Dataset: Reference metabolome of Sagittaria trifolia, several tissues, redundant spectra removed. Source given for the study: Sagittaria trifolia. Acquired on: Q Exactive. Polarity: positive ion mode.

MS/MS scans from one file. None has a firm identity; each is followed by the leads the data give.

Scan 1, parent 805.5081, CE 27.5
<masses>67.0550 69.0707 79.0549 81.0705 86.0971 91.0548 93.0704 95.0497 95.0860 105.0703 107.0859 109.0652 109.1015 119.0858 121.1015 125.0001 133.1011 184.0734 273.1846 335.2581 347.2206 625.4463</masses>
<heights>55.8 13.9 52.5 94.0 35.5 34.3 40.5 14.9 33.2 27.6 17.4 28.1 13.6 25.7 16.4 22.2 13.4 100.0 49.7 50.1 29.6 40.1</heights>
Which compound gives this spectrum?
Precursor loses C6H12O6 to 625.4463. Small ions: 133.1011 C10H13+, 121.1015 C9H13+, 119.0858 C9H11+, 109.1015 C8H13+, 109.0652 C7H9O+, 107.0859 C8H11+, 105.0703 C8H9+, 95.0860 C7H11+, 95.0497 C6H7O+, 93.0704 C7H9+, 91.0548 C7H7+, 86.0971 C5H12N+.

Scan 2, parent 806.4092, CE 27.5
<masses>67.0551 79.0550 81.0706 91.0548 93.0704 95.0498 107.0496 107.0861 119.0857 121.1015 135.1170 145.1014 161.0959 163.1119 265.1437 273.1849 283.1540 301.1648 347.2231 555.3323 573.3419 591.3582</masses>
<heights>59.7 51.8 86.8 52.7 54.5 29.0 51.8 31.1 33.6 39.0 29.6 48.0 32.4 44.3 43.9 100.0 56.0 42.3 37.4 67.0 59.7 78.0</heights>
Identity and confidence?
Small ions: 163.1119 C11H15O+, 161.0959 C11H13O+, 145.1014 C11H13+, 135.1170 C10H15+, 121.1015 C9H13+, 119.0857 C9H11+, 107.0861 C8H11+, 107.0496 C7H7O+, 95.0498 C6H7O+, 93.0704 C7H9+, 91.0548 C7H7+.

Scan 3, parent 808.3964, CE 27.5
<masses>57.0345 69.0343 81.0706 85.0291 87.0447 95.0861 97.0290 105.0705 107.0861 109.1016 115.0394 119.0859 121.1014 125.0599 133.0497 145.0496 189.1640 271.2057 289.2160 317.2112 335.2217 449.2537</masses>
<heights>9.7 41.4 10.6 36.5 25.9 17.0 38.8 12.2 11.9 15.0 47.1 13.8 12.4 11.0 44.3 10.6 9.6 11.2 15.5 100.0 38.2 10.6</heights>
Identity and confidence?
Best ion formula, uncertain: C37H62NO18+. Confidence 0.61.
Peak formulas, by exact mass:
  449.2537 = C25H37O7+
  335.2217 = C20H31O4+
  317.2112 = C20H29O3+
  289.2160 = C19H29O2+
  271.2057 = C19H27O+
  189.1640 = C14H21+
  145.0496 = C6H9O4+
  133.0497 = C5H9O4+
  125.0599 = C7H9O2+
  121.1014 = C9H13+
  119.0859 = C9H11+
  115.0394 = C5H7O3+
  109.1016 = C8H13+
  107.0861 = C8H11+
  105.0705 = C8H9+
  97.0290 = C5H5O2+
  95.0861 = C7H11+
  87.0447 = C4H7O2+
  85.0291 = C4H5O2+
  81.0706 = C6H9+
  69.0343 = C4H5O+
  57.0345 = C3H5O+
